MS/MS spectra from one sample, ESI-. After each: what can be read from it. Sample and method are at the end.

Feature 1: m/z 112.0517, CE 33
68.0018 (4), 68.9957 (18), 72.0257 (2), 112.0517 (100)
Tentative composition C4H6N3O-. A better scan would help confirm this. Observed at 9.2 min.

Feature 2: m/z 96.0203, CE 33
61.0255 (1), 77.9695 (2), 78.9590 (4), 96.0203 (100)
Ion formula C3H2N3O-; adduct and structure open. A better scan would help confirm this. Observed at 9.1 min.

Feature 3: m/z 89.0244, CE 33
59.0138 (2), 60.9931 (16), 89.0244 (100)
[M-H]- of C3H6O3; probably Dihydroxyacetone, O=C(CO)CO or a near isomer. Observed at 9.2 min.
Chance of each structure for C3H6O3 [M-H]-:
- Dihydroxyacetone, O=C(CO)CO (34%)
- Lactic acid, CC(O)C(=O)O (15%)
- 3-hydroxypropionic acid, O=C(O)CCO (7%)
- not listed (44%)
Fragment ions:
- 59.0138 C2H3O2- loss of CH2O
- 60.9931 CHO3- loss of C2H4
- 89.0244 precursor

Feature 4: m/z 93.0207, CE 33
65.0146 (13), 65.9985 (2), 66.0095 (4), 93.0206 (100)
Likely formula C3H2N4 ([M-H]-, ion C3HN4-). Observed at 9.2 min.

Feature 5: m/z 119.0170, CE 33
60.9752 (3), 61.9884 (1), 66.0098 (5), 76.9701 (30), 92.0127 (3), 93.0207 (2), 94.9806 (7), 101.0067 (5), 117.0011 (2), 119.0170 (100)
Likely inorganic or metal-containing ion. Observed at 9.2 min.

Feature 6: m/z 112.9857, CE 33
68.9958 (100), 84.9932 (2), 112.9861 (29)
[M-H]- of C2HF3O2; best candidate, uncertain: Trifluoroacetic acid, O=C(O)C(F)(F)F. Class: Carboxylic acids and derivatives. Observed at 9.1 min.
Chance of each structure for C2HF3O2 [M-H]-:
- Trifluoroacetic acid, O=C(O)C(F)(F)F (57%)
- not listed (43%)
Fragment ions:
- 68.9958 CF3- loss of CO2
- 112.9861 precursor

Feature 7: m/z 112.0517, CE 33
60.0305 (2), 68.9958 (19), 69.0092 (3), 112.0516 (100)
Tentative composition C4H6N3O-. A better scan would help confirm this. Observed at 9.1 min.

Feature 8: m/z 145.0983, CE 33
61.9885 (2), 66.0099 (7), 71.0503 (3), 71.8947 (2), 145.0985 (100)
Tentative composition C6H13N2O2-. Observed at 9.2 min.

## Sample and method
Acquired on: Thermo Orbitrap Exploris 120
Preparation in this study: 25 mg colon homogenized in cold 80% methanol, dried, reconstituted; HILIC (BEH Amide) LC on Orbitrap Exploris 120, negative ESI, m/z 70-1050; pooled QC injected every 10 runs.
This injection: run type: pooled QC; chromatography: HILIC; ACQUITY UPLC BEH Amide (150 x 2.1 mm, 1.7 μm); material: Colon
Data set: The colon tissues from TIGARf/f mice,DSS-induced TIGARf/f mice,TIGARf/fVil1-Cre mice and DSS-induced TIGARf/fVil1-Cre mice
